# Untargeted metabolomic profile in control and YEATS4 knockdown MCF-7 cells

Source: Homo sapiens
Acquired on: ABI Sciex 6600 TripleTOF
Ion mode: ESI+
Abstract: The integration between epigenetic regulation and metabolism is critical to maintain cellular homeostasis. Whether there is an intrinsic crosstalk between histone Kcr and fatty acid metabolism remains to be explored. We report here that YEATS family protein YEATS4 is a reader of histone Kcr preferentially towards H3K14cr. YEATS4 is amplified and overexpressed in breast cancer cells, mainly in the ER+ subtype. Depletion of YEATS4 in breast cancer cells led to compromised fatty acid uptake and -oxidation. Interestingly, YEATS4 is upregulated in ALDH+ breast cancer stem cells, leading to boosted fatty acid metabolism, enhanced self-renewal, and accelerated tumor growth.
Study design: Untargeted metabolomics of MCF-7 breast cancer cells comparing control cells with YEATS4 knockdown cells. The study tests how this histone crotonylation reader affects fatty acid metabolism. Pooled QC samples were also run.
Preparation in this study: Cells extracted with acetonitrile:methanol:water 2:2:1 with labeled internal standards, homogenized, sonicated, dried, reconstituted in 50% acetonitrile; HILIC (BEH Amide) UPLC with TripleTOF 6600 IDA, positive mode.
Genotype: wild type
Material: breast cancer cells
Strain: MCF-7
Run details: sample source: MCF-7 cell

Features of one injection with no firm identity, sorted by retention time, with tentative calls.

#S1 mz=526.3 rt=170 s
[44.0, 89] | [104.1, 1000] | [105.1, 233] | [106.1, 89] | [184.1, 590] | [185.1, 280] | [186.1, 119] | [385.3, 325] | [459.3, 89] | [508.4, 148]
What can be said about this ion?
Tentative composition C24H49NO9P+. This scan alone may not settle the call.

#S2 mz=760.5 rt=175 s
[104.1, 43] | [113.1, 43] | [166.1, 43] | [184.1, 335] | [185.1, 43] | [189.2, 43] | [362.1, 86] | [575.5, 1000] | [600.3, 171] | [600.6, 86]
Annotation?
Tentative composition C41H79NO9P+. This scan alone may not settle the call.

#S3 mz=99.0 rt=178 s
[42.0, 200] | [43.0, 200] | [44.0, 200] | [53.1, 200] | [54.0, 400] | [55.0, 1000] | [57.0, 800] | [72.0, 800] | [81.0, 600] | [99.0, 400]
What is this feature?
Reads as inorganic or metal-containing ion. This scan alone may not settle the call.

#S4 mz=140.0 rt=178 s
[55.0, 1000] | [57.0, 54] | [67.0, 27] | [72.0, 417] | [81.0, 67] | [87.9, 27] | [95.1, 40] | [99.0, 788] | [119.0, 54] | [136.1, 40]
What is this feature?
Reads as inorganic or metal-containing ion.

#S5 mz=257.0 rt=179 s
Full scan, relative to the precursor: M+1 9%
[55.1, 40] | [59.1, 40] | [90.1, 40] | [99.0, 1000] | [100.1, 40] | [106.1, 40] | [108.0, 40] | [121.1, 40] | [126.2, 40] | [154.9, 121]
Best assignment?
Reads as inorganic or metal-containing ion. This scan alone may not settle the call.

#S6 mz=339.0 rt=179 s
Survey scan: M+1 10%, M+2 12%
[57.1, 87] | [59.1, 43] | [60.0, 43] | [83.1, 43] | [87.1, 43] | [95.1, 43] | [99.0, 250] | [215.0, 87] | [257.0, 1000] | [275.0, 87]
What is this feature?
Reads as inorganic or metal-containing ion. This scan alone may not settle the call.

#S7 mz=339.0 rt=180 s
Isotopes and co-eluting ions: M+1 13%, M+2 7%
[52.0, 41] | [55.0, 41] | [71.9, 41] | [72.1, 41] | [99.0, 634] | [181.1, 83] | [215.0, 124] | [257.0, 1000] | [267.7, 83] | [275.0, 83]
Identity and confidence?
Reads as inorganic or metal-containing ion. This scan alone may not settle the call.

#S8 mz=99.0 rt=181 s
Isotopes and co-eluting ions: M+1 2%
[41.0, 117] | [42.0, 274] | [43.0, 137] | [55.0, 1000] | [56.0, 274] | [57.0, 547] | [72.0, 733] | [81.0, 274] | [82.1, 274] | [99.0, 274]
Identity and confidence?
Reads as inorganic or metal-containing ion. This scan alone may not settle the call.
